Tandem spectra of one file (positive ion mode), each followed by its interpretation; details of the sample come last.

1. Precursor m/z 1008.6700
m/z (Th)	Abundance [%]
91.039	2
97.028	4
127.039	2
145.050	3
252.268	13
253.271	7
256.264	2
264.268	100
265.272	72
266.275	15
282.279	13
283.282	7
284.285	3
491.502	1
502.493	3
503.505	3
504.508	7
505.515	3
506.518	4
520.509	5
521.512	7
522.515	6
Best ion formula, uncertain: C52H96NO17+. What was isolated is the M+2 isotope of that ion. Retention time: 3022 s.

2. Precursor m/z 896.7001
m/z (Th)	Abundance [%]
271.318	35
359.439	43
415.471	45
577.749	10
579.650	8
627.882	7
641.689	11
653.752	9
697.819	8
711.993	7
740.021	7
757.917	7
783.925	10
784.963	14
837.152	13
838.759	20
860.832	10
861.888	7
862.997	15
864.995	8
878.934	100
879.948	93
Best ion formula, uncertain: C48H98NO13+. A better scan would help confirm this. Some main peaks are unassigned, so the spectrum may be mixed. Retention time: 3028 s.

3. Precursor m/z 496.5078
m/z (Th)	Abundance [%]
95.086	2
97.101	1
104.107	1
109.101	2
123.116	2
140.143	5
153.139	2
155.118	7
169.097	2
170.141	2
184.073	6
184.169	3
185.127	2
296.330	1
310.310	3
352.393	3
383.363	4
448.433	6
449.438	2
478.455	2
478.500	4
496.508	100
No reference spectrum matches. No formula scored well. Precursor loses H2O to 478.500. Small ions: 153.139 C9H17N2+, 140.143 C9H18N+, 123.116 C9H15+, 109.101 C8H13+, 104.107 C5H14NO+, 97.101 C7H13+, 95.086 C7H11+. Often a marker: 104.107 (choline); isomers are possible. Retention time: 3039 s.

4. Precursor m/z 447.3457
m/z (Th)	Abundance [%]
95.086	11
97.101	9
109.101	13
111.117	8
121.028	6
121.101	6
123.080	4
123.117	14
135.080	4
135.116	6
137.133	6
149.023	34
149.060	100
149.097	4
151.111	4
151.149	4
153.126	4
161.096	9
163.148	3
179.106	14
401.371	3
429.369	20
Best ion formula, uncertain: C28H47O4+. Retention time: 3040 s.
Annotated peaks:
- 95.086 C7H11+
- 97.101 C7H13+
- 109.101 C8H13+
- 111.117 C8H15+
- 121.028 C7H5O2+
- 121.101 C9H13+
- 123.080 C8H11O+
- 123.117 C9H15+
- 135.080 C9H11O+
- 135.116 C10H15+
- 137.133 C10H17+
- 149.023 C8H5O3+
- 149.060 C9H9O2+
- 151.111 C10H15O+
- 161.096 C11H13O+
- 179.106 C11H15O2+

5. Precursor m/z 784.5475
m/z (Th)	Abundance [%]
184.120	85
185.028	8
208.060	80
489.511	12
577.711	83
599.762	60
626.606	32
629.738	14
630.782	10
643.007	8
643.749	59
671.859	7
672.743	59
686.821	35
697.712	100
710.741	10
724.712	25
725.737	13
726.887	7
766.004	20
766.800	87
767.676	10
Ion formula C43H79NO9P+; adduct and structure open. A better scan would help confirm this. Some main peaks are unassigned, so the spectrum may be mixed. Retention time: 3043 s.

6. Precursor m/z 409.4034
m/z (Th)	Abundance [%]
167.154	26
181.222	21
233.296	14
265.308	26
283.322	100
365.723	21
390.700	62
Ion formula C27H53O2+; adduct and structure open. A better scan would help confirm this. Some main peaks are unassigned, so the spectrum may be mixed. Retention time: 3051 s.

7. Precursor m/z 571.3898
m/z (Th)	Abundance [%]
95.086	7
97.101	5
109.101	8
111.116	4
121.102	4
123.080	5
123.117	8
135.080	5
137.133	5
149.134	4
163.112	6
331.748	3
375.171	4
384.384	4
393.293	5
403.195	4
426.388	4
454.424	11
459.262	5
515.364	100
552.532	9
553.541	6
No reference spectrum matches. No formula scored well. Small ions: 137.133 C10H17+, 123.117 C9H15+, 109.101 C8H13+, 97.101 C7H13+, 95.086 C7H11+. Retention time: 3054 s.

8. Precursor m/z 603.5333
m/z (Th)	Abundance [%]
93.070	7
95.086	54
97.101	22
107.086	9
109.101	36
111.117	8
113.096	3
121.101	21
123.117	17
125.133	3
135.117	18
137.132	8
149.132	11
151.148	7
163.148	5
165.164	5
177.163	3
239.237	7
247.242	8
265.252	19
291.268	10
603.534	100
Likely formula C39H72O5 ([M+H-H2O]+, ion C39H71O4+). Likely class: Glycerolipids. Retention time: 3059 s.
Annotated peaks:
- 93.070 C7H9+
- 95.086 C7H11+
- 97.101 C7H13+
- 107.086 C8H11+
- 109.101 C8H13+
- 111.117 C8H15+
- 113.096 C7H13O+
- 121.101 C9H13+
- 123.117 C9H15+
- 125.133 C9H17+
- 135.117 C10H15+
- 137.132 C10H17+
- 149.132 C11H17+
- 151.148 C11H19+
- 163.148 C12H19+
- 165.164 C12H21+
- 177.163 C13H21+
- 239.237 C16H31O+
- 247.242 C18H31+
- 265.252 C18H33O+
- 291.268 C20H35O+
- 603.534 C39H71O4+ (precursor)

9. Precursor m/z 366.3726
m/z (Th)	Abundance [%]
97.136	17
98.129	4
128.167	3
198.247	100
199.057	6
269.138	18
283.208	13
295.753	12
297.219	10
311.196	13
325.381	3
Ion formula C24H48NO+; adduct and structure open. A better scan would help confirm this. Some main peaks are unassigned, so the spectrum may be mixed. Retention time: 3061 s.

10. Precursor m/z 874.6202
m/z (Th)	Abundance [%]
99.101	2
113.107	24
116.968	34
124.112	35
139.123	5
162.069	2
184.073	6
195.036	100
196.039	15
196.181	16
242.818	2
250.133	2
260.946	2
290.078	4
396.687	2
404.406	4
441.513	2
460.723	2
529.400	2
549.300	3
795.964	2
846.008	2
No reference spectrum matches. No formula scored well. Small ions: 124.112 C8H14N+, 113.107 C6H13N2+. Retention time: 3071 s.

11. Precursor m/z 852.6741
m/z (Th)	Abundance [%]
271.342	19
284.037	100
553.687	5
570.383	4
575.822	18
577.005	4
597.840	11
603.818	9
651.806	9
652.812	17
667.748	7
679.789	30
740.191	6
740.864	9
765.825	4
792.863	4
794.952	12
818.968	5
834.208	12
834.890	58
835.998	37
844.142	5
Ion formula C46H94NO12+; adduct and structure open. A better scan would help confirm this. Some main peaks are unassigned, so the spectrum may be mixed. Retention time: 3078 s.

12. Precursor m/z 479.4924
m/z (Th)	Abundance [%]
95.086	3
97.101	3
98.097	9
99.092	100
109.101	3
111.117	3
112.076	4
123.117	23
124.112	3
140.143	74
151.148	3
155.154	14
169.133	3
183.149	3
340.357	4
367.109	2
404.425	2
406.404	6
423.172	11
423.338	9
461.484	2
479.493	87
Likely formula C31H62N2O ([M+H]+, ion C31H63N2O+). Retention time: 3105 s.
Annotated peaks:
- 98.097 C6H12N+
- 99.092 C5H11N2+
- 112.076 C6H10NO+
- 123.117 C9H15+
- 140.143 C9H18N+
- 155.154 C9H19N2+
- 406.404 C27H52NO+ (loss of C4H11N)
- 479.493 C31H63N2O+ (precursor)
Ranked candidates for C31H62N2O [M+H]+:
- 18% CCCCCCCCCCCCCCCCCCCCCC(=O)NC1CC(C)(C)NC(C)(C)C1 (in silico)
- 82% none of these

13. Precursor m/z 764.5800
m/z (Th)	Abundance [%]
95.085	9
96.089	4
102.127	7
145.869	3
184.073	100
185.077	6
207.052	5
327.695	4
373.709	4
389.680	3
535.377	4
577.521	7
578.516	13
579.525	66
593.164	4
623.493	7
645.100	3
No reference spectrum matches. No formula scored well. Small ions: 102.127 C6H16N+, 95.085 C7H11+. Retention time: 3109 s.

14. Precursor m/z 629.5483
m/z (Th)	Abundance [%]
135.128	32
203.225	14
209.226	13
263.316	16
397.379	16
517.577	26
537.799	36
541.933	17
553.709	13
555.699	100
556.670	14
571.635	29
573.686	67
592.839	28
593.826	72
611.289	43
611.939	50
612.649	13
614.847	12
Ion formula C41H73O4+; adduct and structure open. A better scan would help confirm this. Retention time: 3114 s.

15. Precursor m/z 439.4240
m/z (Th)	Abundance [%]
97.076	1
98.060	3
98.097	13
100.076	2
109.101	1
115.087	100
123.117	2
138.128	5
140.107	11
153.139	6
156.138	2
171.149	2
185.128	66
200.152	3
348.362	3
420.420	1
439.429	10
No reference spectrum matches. Formula candidates: C27H55N2O2+ (score 0.72, explains 98%). The first would be C27H54N2O2 as [M+H]+. Under C27H55N2O2+: fragment formulas: 185.128 C9H17N2O2+, 153.139 C9H17N2+, 140.107 C8H14NO+, 138.128 C9H16N+, 115.087 C5H11N2O+, 98.097 C6H12N+. Retention time: 3120 s.

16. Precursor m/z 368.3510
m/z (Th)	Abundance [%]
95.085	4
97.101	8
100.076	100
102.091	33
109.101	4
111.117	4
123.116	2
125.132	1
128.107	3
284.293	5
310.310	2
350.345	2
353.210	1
Likely formula C23H45NO2 ([M+H]+, ion C23H46NO2+). Retention time: 3121 s.
Annotated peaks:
- 95.085 C7H11+
- 97.101 C7H13+
- 100.076 C5H10NO+
- 102.091 C5H12NO+
- 284.293 C18H38NO+ (loss of C5H8O)

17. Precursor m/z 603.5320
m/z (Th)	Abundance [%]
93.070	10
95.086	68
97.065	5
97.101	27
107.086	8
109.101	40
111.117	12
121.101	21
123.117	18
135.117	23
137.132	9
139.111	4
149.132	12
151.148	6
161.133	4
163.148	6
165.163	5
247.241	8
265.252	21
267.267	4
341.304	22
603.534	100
Likely formula C39H72O5 ([M+H-H2O]+, ion C39H71O4+). Likely class: Glycerolipids. Retention time: 3122 s.
Annotated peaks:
- 93.070 C7H9+
- 95.086 C7H11+
- 97.065 C6H9O+
- 97.101 C7H13+
- 107.086 C8H11+
- 109.101 C8H13+
- 111.117 C8H15+
- 121.101 C9H13+
- 123.117 C9H15+
- 135.117 C10H15+
- 137.132 C10H17+
- 139.111 C9H15O+
- 149.132 C11H17+
- 151.148 C11H19+
- 161.133 C12H17+
- 163.148 C12H19+
- 165.163 C12H21+
- 247.241 C18H31+
- 265.252 C18H33O+
- 267.267 C18H35O+
- 341.304 C21H41O3+
- 603.534 C39H71O4+ (precursor)

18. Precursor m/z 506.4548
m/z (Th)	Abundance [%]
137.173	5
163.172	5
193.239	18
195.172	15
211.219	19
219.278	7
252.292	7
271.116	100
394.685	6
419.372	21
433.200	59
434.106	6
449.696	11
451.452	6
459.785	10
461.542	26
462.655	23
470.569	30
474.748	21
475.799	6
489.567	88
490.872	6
Ion formula C32H60NO3+; adduct and structure open. A better scan would help confirm this. Some main peaks are unassigned, so the spectrum may be mixed. Retention time: 3123 s.

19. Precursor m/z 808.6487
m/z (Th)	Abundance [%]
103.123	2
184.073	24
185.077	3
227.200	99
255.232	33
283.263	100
[M+NH4]+ of C44H86O11; probably CCCCCCCCCCCCCCCC(=O)OCCOCCOCCOCCOCCOCCOCCOCCOC(=O)CCCCCCCCCCC or a near isomer. Likely class: Glycerolipids. Retention time: 3132 s.
Annotated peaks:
- 184.073 C9H12O4+•
- 227.200 C14H27O2+
- 255.232 C16H31O2+
- 283.263 C18H35O2+
Ranked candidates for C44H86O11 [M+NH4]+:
- 79% CCCCCCCCCCCCCCCC(=O)OCCOCCOCCOCCOCCOCCOCCOCCOC(=O)CCCCCCCCCCC
- 21% none of these

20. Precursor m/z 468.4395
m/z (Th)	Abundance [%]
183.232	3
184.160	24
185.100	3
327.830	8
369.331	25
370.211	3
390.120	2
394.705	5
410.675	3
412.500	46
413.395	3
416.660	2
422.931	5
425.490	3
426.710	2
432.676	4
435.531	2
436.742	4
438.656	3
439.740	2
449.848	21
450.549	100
Ion formula C29H58NO3+; adduct and structure open. A better scan would help confirm this. Some main peaks are unassigned, so the spectrum may be mixed. Retention time: 3141 s.

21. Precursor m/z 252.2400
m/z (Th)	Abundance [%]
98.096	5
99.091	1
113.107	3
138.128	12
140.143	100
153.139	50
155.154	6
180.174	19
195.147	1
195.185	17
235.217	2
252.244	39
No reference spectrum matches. No formula scored well. Retention time: 3143 s.

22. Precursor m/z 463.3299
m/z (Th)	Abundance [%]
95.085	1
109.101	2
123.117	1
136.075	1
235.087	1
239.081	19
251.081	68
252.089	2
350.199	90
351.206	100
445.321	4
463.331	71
[M+H]+ of C30H42N2O2; a weak lead is 1,4-bis(octylamino)anthracene-9,10-dione, CCCCCCCCNc1ccc(NCCCCCCCC)c2c1C(=O)c1ccccc1C2=O or something close to it. Likely class: Anthracenes. Retention time: 3154 s.
Annotated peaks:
- 239.081 C14H11N2O2+
- 251.081 C15H11N2O2+
- 350.199 C22H26N2O2+•
- 351.206 C22H27N2O2+
- 463.331 C30H43N2O2+ (precursor)
Ranked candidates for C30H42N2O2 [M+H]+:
- 26% 1,4-bis(octylamino)anthracene-9,10-dione, CCCCCCCCNc1ccc(NCCCCCCCC)c2c1C(=O)c1ccccc1C2=O
- 26% 1,4-bis(2-ethylhexylamino)anthracene-9,10-dione, CCCCC(CC)CNc1ccc(NCC(CC)CCCC)c2c1C(=O)c1ccccc1C2=O
- 48% none of these

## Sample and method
Species: Homo sapiens
MS platform: LTQ Orbitrap Velos
Study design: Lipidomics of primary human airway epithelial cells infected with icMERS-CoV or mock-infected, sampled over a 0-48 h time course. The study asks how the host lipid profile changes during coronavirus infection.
Treatment: mock infection
Time: 12 h
Method: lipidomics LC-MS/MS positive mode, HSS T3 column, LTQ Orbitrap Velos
Material: primary human airway epithelial cells
Title: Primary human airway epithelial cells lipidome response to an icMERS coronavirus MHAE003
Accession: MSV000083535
